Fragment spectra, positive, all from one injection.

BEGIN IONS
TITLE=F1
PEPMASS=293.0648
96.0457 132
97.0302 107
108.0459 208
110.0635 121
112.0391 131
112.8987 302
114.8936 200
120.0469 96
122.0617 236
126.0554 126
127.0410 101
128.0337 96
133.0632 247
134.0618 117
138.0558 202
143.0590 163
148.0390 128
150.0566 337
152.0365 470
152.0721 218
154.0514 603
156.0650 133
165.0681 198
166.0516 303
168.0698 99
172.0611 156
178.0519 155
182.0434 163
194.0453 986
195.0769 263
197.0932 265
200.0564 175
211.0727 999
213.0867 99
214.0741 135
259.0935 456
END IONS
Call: Small ions: 97.0302 C5H5O2+. No formula scored well. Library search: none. tR 0.2 min.

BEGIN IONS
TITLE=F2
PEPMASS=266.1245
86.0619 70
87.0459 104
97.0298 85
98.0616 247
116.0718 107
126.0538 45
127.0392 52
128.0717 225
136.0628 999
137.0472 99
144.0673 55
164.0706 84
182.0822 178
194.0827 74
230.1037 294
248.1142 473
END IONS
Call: C10H20NO7+; most likely C10H19NO7 as [M+H]+. No structure assigned. tR 0.3 min.
Structure candidates for C10H19NO7 [M+H]+, most likely first: 1-[(3-carboxypropyl)amino]-1-deoxy-fructofuranose, O=C(O)CCCNCC1(O)OC(CO)C(O)C1O: 0.19; O=C(O)CCCNCC1(O)OCC(O)C(O)C1O: 0.07; O=CC(NCCCC(=O)O)C(O)C(O)C(O)CO (in silico): 0.04; O=C(O)CCCNC1C(O)OC(CO)C(O)C1O: 0.04; other: 0.66
Fragment ions: 248.1142 C10H18NO6+ (H2O lost); 230.1037 C10H16NO5+ (2 H2O lost); 194.0827 C10H12NO3+ (H8O4 lost); 182.0822 C9H12NO3+ (CH8O4 lost); 164.0706 C9H10NO2+ (CH10O5 lost); 144.0673 C6H10NO3+ (C4H10O4 lost); 136.0628 C4H10NO4+ (C6H10O3 lost); 128.0717 C6H10NO2+ (C4H10O5 lost); 127.0392 C6H7O3+ (C4H13NO4 lost); 116.0718 C5H10NO2+ (C5H10O5 lost); 98.0616 C5H8NO+ (C5H12O6 lost); 97.0298 C5H5O2+ (C5H15NO5 lost); 87.0459 C4H7O2+ (C6H13NO5 lost); 86.0619 C4H8NO+ (C6H12O6 lost)

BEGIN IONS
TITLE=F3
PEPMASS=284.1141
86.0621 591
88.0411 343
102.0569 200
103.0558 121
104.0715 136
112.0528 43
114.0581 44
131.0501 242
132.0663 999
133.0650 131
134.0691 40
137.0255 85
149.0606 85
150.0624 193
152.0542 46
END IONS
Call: Ranked ion formulas (unconfirmed): C13H18NO6+ 0.84. Top candidate: [M+H]+ of C13H17NO6. Assuming C13H18NO6+: main product ions: 149.0606 C9H9O2+, 137.0255 C7H5O3+, 133.0650 C9H9O+, 132.0663 C5H10NO3+, 131.0501 C9H7O+, 104.0715 C4H10NO2+, 103.0558 C8H7+, 102.0569 C4H8NO2+, 88.0411 C3H6NO2+, 86.0621 C4H8NO+. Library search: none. tR 0.4 min.

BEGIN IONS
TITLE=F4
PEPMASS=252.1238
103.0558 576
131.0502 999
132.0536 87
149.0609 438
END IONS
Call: Ranked ion formulas (unconfirmed): C13H18NO4+ 0.77. Top candidate: [M+H]+ of C13H17NO4. Assuming C13H18NO4+: fragment formulas: 149.0609 C9H9O2+, 131.0502 C9H7O+, 103.0558 C8H7+. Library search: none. tR 0.6 min.

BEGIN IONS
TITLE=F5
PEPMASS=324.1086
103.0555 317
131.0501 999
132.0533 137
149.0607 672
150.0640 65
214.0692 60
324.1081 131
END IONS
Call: Ion formula probably C15H18NO7+. tR 0.7 min.
Fragment ions: 324.1081 C15H18NO7+ (precursor); 149.0607 C9H9O2+ (C6H9NO5 lost); 131.0501 C9H7O+ (C6H11NO6 lost); 103.0555 C8H7+

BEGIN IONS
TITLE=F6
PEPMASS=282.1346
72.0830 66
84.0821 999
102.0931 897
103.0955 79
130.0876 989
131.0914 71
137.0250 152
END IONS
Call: Ion formula probably C14H20NO5+. tR 0.9 min.
Fragment ions: 137.0250 C7H5O3+ (C7H15NO2 lost); 130.0876 C6H12NO2+ (C8H8O3 lost); 102.0931 C5H12NO+ (C9H8O4 lost); 84.0821 C5H10N+ (C9H10O5 lost)

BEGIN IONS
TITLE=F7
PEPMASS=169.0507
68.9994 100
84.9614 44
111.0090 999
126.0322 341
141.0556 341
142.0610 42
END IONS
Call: [M+H]+ of C8H8O4; best candidate, uncertain: 2,6-Dimethoxyquinone, COC1=CC(=O)C=C(OC)C1=O. tR 1.3 min.
Structure candidates for C8H8O4 [M+H]+, most likely first: 2,6-Dimethoxyquinone, COC1=CC(=O)C=C(OC)C1=O: 0.60; 2,5-Dimethoxy-1,4-benzoquinone, COC1=CC(=O)C(OC)=CC1=O: 0.14; 4,5-dimethoxycyclohexa-3,5-diene-1,2-dione, COC1=CC(=O)C(=O)C=C1OC: 0.05; 3,5-dimethoxycyclohexa-3,5-diene-1,2-dione, COC1=CC(=O)C(=O)C(OC)=C1: 0.04; other: 0.17
Fragment ions: 141.0556 C7H9O3+ (CO lost); 111.0090 C5H3O3+ (C3H6O lost)

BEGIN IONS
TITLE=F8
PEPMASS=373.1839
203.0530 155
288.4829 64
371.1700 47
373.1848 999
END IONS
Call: C16H30NaO8+; most likely C16H30O8 as [M+Na]+. No structure assigned. This scan alone may not settle the call. tR 2.7 min.
Fragment ions: 373.1848 C16H30NaO8+ (precursor); 203.0530 C6H12NaO6+ (C10H18O2 lost)

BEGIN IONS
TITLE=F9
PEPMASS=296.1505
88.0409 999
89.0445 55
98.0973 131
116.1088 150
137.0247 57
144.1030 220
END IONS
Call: C15H22NO5+; most likely C15H21NO5 as [M+H]+. No structure assigned. tR 2.7 min.
Fragment ions: 144.1030 C7H14NO2+ (C8H8O3 lost); 137.0247 C7H5O3+ (C8H17NO2 lost); 116.1088 C6H14NO+ (C9H8O4 lost); 98.0973 C6H12N+ (C9H10O5 lost); 88.0409 C3H6NO2+

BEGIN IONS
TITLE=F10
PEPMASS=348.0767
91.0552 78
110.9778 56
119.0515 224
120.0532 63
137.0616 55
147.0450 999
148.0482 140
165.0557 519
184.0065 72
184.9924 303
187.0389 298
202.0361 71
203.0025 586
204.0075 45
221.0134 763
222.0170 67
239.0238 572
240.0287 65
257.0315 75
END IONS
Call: Small ions: 91.0552 C7H7+. No formula scored well. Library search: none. tR 2.9 min.

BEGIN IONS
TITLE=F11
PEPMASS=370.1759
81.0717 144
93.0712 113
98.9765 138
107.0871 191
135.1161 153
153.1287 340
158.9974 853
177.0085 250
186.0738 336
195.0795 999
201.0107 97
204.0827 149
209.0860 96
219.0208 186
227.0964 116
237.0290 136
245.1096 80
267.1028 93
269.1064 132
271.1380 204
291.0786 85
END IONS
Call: Small ions: 107.0871 C8H11+, 93.0712 C7H9+, 81.0717 C6H9+. No formula scored well. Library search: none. tR 2.9 min.

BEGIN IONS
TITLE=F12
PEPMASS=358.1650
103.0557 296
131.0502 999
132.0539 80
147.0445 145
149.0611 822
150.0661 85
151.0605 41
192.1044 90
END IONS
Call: Ion formula probably C20H24NO5+. tR 3.2 min.
Fragment ions: 192.1044 C11H14NO2+ (C9H10O3 lost); 151.0605 C5H11O5+; 149.0611 C9H9O2+; 147.0445 C9H7O2+; 131.0502 C9H7O+; 103.0557 C8H7+

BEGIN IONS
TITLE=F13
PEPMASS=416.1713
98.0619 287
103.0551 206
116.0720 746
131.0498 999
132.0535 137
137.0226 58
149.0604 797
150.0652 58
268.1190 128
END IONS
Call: Small ions: 116.0720 C5H10NO2+, 103.0551 C8H7+, 98.0619 C5H8NO+. No formula scored well. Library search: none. tR 3.3 min.

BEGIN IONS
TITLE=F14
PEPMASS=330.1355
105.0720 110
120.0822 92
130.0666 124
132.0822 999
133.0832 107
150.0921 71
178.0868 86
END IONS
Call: Ion formula probably C18H20NO5+. tR 3.3 min.
Fragment ions: 178.0868 C10H12NO2+ (C8H8O3 lost); 150.0921 C9H12NO+ (C9H8O4 lost); 132.0822 C9H10N+ (C9H10O5 lost); 130.0666 C9H8N+; 120.0822 C8H10N+; 105.0720 C8H9+

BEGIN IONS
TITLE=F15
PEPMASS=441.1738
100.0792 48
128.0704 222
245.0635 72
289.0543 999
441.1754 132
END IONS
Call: Ion formula probably C19H30NaO10+. Another ion of the same compound would help confirm this. tR 3.3 min.
Fragment ions: 441.1754 C19H30NaO10+ (precursor); 289.0543 C9H14NaO9+ (C10H16O lost); 245.0635 C8H14NaO7+ (C11H16O3 lost)

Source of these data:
Source given for the study: food metagenome
MS platform: maXis
Sample metadata: method: C18 reverse phase UHPLC, ESI positive, Bruker maXis impact HD; food category: food_source_plant; setting: solid material, frozen; material: Betel_nut_leaf; extract: ethanol-water (19:1)
Project: GFOP - Food - Beverage - Data set 1
